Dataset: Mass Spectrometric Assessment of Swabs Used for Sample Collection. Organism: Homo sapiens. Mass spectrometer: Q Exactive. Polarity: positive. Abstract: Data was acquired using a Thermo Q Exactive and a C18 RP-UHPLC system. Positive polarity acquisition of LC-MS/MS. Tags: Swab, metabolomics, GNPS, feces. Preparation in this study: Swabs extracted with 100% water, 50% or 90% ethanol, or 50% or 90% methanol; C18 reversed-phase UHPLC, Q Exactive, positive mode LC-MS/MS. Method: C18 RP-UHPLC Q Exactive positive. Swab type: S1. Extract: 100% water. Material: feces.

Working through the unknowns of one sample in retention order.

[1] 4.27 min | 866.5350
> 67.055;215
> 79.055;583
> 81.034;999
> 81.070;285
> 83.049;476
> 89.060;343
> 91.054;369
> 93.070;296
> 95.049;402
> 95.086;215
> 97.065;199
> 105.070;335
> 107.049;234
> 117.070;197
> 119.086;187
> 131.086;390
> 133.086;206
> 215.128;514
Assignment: By mass alone: 83.049 C5H7O+, 81.034 C5H5O+, 79.055 C6H7+.

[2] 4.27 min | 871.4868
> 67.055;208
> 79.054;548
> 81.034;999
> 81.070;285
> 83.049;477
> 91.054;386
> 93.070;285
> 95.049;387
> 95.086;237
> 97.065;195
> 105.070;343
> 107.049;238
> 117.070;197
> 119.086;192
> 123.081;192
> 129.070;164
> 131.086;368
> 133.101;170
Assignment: By mass alone: 83.049 C5H7O+, 81.034 C5H5O+, 79.054 C6H7+.

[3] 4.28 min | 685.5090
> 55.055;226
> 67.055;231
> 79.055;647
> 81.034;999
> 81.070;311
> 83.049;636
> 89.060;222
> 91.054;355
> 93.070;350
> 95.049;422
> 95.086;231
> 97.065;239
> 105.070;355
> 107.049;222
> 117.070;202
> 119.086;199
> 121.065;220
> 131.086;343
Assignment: Candidate ion formulas, none certain: C35H73O12+ (score 0.32, explains 100%). By mass alone: 83.049 C5H7O+, 81.034 C5H5O+, 79.055 C6H7+.

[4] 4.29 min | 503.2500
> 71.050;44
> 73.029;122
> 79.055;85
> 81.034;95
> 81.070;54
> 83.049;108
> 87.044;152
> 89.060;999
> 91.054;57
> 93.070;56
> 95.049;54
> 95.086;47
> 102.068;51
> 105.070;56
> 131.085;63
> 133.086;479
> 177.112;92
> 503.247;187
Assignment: Candidate ion formulas, none certain: C24H39O11+ (score 0.28, explains 100%); C25H35N4O7+ (score 0.15, explains 100%). By mass alone: 89.060 C4H9O2+, 87.044 C4H7O2+, 73.029 C3H5O2+.

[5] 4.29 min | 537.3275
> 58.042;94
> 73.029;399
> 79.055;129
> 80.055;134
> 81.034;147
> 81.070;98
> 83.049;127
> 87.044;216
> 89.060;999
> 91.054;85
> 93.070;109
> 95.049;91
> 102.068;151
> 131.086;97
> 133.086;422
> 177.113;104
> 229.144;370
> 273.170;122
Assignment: Ion formula probably C26H49O11+. This ion alone may not settle the call. Estimated probability 0.70.

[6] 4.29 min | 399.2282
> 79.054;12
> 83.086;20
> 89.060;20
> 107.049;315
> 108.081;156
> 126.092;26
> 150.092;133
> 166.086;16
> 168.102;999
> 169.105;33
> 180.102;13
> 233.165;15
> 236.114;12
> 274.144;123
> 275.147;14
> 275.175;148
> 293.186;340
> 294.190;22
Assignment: Main product ions: 293.186 C16H25N2O3+, 168.102 C9H14NO2+, 108.081 C7H10N+, 107.049 C7H7O+. C23H31N2O4+; most likely C23H30N2O4 as [M+H]+. No structure assigned. Estimated probability 0.85.

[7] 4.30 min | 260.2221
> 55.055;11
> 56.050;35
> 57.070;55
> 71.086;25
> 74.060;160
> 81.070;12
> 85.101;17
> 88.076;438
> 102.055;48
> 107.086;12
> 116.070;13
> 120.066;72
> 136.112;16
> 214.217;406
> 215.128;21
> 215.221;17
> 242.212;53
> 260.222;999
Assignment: Fragment formulas: 214.217 C13H28NO+, 120.066 C4H10NO3+, 88.076 C4H10NO+, 74.060 C3H8NO+. C14H30NO3+; most likely C14H29NO3 as [M+H]+. No structure assigned. Class: Carboxylic acids and derivatives. Estimated probability 0.99.
Ranked candidates for C14H29NO3 [M+H]+: CCCCCCCCCCN(CCO)CC(=O)O (in silico) 0.07; CCCCCCCCCCNC(C(=O)O)C(C)O 0.04; something else 0.89

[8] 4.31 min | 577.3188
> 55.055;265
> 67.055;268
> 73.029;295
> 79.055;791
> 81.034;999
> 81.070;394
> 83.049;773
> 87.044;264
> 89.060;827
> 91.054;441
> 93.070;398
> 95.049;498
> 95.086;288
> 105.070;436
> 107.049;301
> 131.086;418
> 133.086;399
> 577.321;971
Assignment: C26H50NaO12+; most likely C26H50O12 as [M+Na]+. No structure assigned. This ion alone may not settle the call. Estimated probability 0.83.
